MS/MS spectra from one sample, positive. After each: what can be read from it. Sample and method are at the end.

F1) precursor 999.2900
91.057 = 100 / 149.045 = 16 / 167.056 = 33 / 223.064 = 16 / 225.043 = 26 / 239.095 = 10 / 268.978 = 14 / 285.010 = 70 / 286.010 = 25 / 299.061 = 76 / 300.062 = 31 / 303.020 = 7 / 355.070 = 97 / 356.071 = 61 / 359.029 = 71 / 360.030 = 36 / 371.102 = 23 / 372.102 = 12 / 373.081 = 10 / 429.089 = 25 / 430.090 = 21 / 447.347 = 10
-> Likely siloxane background ion. (p = 0.95). It comes off at 10.5 min.

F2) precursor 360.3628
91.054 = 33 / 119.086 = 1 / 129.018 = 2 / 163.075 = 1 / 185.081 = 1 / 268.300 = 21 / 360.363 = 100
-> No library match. No formula scored well. Small ions: 129.018 C5H5O4+, 91.054 C7H7+. Possible markers: 91.054 (benzyl or tropylium). It comes off at 10.5 min.

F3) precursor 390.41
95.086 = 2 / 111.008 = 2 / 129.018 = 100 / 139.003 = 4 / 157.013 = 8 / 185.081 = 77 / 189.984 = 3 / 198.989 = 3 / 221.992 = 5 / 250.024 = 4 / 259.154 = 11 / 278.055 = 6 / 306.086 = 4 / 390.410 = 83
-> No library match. No formula scored well. Small ions: 157.013 C6H5O5+, 129.018 C5H5O4+. It comes off at 10.5 min.

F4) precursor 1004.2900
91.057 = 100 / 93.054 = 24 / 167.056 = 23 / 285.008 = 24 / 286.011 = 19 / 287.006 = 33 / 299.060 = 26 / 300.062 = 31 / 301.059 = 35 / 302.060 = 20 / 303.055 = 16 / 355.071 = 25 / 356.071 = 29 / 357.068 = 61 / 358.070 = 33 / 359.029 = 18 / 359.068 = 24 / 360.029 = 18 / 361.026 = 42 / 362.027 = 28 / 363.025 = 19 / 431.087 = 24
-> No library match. No formula scored well. Small ions: 167.056 C6H7N4O2+, 93.054 C3H9O3+. It comes off at 10.9 min.

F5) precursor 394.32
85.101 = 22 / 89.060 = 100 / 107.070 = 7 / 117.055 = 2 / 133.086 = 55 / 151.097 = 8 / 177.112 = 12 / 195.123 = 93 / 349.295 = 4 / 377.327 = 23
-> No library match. No formula scored well. Small ions: 151.097 C6H15O4+, 133.086 C6H13O3+, 107.070 C4H11O3+, 89.060 C4H9O2+, 85.101 C6H13+. Possible markers: 133.086 (polyethylene glycol unit), 89.060 (polyethylene glycol unit). It comes off at 11.0 min.

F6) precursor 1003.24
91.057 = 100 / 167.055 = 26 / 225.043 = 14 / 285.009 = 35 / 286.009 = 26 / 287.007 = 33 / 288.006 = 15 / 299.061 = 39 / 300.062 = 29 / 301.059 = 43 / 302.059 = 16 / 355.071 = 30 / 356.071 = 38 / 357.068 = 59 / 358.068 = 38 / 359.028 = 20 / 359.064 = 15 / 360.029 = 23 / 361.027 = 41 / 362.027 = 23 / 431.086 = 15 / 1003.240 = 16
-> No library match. No formula scored well. It comes off at 11.0 min.

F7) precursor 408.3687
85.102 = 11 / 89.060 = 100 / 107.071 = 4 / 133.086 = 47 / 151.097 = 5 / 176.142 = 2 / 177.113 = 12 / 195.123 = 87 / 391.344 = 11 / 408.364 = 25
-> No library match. No formula scored well. Small ions: 133.086 C6H13O3+, 89.060 C4H9O2+, 85.102 C6H13+. Possible markers: 133.086 (polyethylene glycol unit), 89.060 (polyethylene glycol unit). It comes off at 11.3 min.

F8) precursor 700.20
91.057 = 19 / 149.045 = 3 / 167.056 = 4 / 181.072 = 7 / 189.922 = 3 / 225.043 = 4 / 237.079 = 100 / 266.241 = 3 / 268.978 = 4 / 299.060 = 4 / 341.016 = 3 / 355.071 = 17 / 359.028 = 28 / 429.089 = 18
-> Likely siloxane background ion. (p = 0.95). It comes off at 11.5 min.

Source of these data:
Source given for the study: environmental samples
Mass spectrometer: Q Exactive
Preparation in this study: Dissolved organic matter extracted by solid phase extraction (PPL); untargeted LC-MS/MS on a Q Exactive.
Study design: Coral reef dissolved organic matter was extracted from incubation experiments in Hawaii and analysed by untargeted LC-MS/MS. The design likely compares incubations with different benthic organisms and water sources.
Setting: coral reef incubation experiment
Material: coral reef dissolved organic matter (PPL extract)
Extract: solid phase extraction PPL
Project: Coral reef DOM - REACTOME Hawaii 2017
